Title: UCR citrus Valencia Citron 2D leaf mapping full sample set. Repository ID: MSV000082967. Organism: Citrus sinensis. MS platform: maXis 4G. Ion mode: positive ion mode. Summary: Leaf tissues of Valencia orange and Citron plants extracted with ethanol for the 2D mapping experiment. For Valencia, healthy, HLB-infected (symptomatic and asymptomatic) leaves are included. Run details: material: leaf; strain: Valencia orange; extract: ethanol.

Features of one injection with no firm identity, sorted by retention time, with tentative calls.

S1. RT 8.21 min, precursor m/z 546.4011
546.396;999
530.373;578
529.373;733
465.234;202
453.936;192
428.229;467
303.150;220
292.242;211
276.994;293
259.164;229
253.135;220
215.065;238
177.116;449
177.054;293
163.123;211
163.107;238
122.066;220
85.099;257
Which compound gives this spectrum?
Tentative composition C29H56NO8+. A better scan would help confirm this.

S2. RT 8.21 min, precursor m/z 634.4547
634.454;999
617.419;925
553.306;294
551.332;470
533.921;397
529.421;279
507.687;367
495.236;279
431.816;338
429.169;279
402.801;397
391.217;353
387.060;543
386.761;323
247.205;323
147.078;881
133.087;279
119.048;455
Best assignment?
Ion formula C33H64NO10+; adduct and structure open. A better scan would help confirm this. Some main peaks are unassigned, so the spectrum may be mixed.

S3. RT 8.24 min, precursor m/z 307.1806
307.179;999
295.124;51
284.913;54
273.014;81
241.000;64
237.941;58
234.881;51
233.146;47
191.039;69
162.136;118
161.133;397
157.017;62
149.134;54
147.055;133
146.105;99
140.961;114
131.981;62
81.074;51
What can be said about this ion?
Ion formula C20H23N2O+; adduct and structure open.

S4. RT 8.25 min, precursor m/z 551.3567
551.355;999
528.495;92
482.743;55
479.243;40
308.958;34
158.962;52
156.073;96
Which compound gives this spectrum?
Tentative composition C29H52NaO8+. This ion alone may not settle the call.

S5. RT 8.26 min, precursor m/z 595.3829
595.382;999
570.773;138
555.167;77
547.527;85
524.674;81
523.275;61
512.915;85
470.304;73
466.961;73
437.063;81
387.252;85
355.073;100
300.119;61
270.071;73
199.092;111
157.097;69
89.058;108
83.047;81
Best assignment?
Tentative composition C31H56NaO9+. This ion alone may not settle the call.

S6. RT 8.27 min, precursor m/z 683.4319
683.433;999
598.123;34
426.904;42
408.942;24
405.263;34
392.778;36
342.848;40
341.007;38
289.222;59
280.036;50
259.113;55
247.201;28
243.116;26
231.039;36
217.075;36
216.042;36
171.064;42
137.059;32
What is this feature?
Tentative composition C35H64NaO11+. This ion alone may not settle the call.

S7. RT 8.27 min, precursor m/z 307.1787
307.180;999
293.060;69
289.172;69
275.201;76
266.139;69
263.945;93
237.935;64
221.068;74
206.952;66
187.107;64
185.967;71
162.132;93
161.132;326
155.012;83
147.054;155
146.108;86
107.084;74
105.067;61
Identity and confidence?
Tentative composition C20H23N2O+.

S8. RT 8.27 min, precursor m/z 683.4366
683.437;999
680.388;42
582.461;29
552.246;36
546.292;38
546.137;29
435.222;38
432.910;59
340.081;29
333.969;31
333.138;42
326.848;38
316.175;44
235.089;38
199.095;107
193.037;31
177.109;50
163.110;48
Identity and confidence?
Tentative composition C35H64NaO11+. This ion alone may not settle the call.

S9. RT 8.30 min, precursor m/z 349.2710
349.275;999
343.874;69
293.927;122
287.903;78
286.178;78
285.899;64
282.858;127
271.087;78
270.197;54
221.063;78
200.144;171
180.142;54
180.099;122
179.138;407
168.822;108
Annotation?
Ion formula C22H37O3+; adduct and structure open. A better scan would help confirm this. Some main peaks are unassigned, so the spectrum may be mixed.

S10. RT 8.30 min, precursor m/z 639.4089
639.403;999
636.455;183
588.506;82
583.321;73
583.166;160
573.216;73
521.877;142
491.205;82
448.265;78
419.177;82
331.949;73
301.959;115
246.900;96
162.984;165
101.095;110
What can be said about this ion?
Tentative composition C33H60NaO10+. A better scan would help confirm this.

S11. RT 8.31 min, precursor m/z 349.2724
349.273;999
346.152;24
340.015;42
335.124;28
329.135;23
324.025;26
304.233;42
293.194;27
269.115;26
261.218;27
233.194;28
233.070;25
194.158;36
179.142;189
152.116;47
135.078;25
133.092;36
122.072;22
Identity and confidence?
Ion formula C22H37O3+; adduct and structure open. A better scan would help confirm this.

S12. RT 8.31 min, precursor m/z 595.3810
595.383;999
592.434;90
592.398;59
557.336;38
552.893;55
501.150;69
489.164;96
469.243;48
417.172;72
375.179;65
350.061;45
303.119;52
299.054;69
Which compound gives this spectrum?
Tentative composition C31H56NaO9+. This ion alone may not settle the call.

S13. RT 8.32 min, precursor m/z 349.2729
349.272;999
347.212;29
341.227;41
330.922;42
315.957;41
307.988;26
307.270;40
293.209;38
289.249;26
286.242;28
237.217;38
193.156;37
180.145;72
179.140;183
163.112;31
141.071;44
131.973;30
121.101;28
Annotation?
Ion formula C22H37O3+; adduct and structure open. A better scan would help confirm this.

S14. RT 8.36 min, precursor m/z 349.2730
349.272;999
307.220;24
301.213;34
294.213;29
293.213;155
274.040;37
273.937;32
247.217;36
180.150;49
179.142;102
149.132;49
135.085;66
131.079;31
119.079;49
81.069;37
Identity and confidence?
Tentative composition C22H37O3+.

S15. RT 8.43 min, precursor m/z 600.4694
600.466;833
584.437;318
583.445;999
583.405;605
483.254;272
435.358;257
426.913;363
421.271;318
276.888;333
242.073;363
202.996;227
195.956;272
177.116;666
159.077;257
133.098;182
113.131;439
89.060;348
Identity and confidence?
Ion formula C30H66NO10+; adduct and structure open. A better scan would help confirm this.

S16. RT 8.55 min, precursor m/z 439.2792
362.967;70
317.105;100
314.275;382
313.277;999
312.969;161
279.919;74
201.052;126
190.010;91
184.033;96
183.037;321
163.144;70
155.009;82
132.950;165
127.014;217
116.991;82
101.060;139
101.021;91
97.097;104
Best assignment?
Likely formula C21H43O7P ([M+H]+, ion C21H44O7P+).

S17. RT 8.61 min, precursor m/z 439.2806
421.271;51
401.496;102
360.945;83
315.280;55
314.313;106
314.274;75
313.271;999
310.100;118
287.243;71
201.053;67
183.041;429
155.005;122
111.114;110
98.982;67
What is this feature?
Tentatively CCCCCCCCCCCCCCCC(=O)OCC(O)COP(=O)(O)OCC or a related isomer (C21H43O7P, [M+H]+). Likely class: Glycerophospholipids.
Assigned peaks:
183.041: C5H12O5P+
313.271: C19H37O3+ (C2H7O4P lost)
421.271: C21H42O6P+ (H2O lost)
Possible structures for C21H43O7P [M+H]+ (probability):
CCCCCCCCCCCCCCCC(=O)OCC(O)COP(=O)(O)OCC: 0.64
CCCCCCCCCCCCCCCC(=O)OCC(O)COP(=O)(OC)OC: 0.07
something else: 0.29

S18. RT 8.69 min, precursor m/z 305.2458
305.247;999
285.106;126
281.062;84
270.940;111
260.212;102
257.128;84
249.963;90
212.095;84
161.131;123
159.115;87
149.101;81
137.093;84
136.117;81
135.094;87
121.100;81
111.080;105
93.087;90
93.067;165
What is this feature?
Ion formula C20H33O2+; adduct and structure open. A better scan would help confirm this.

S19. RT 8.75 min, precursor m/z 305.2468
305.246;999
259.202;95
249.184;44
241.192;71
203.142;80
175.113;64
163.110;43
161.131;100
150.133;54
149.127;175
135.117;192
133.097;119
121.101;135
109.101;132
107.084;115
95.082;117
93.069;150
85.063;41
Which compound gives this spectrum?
Ion formula C20H33O2+; adduct and structure open.

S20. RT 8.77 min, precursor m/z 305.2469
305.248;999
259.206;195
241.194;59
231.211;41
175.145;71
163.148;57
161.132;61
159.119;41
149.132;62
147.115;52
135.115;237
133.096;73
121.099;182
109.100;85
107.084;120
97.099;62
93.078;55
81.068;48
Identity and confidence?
Ion formula C20H33O2+; adduct and structure open.

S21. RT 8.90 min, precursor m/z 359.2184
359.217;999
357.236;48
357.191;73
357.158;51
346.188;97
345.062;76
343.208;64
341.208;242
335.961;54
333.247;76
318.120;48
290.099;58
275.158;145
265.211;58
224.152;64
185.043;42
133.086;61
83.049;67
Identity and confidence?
Tentative composition C20H32NaO4+.

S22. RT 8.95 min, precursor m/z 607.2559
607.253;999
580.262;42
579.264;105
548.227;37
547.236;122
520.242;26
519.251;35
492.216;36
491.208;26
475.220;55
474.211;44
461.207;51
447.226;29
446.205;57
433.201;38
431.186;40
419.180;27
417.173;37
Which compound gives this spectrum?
Tentative composition C35H35N4O6+. A better scan would help confirm this.
Assigned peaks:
446.205: C26H28N3O4+ (C9H7NO2 lost)
475.220: C28H31N2O5+ (C7H4N2O lost)
491.208: C30H27N4O3+ (C5H8O3 lost)
492.216: C32H30NO4+ (C3H5N3O2 lost)
547.236: C33H31N4O4+ (C2H4O2 lost)
607.253: C35H35N4O6+ precursor

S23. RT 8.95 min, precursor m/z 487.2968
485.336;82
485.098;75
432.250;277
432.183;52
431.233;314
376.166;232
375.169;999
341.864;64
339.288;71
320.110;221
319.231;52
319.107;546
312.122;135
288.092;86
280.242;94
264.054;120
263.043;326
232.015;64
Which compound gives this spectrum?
Likely formula C29H43O4P ([M+H]+, ion C29H44O4P+). A better scan would help confirm this.
Assigned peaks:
319.107: C17H20O4P+ (C12H24 lost)
375.169: C21H28O4P+ (C8H16 lost)
431.233: C25H36O4P+ (C4H8 lost)
Possible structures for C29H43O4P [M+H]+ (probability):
CC(C)(C)c1cc2c(c(C(C)(C)C)c1)OP(=O)(O)Oc1c(cc(C(C)(C)C)cc1C(C)(C)C)C2: 0.33
something else: 0.67

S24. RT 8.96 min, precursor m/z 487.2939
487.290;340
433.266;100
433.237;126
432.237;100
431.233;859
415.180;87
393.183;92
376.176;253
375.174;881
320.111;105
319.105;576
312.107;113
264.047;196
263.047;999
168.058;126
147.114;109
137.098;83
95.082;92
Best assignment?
Tentative composition C29H44O4P+. A better scan would help confirm this.

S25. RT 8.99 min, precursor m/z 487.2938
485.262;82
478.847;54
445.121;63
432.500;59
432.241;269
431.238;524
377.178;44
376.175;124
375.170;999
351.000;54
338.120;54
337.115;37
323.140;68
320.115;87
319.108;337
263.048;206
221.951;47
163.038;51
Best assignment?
Likely formula C29H43O4P ([M+H]+, ion C29H44O4P+). A better scan would help confirm this.
Assigned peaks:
319.108: C17H20O4P+ (C12H24 lost)
323.140: C17H24O4P+ (C12H20 lost)
375.170: C21H28O4P+ (C8H16 lost)
Possible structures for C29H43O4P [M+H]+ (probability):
CC(C)(C)c1cc2c(c(C(C)(C)C)c1)OP(=O)(O)Oc1c(cc(C(C)(C)C)cc1C(C)(C)C)C2: 0.33
something else: 0.67
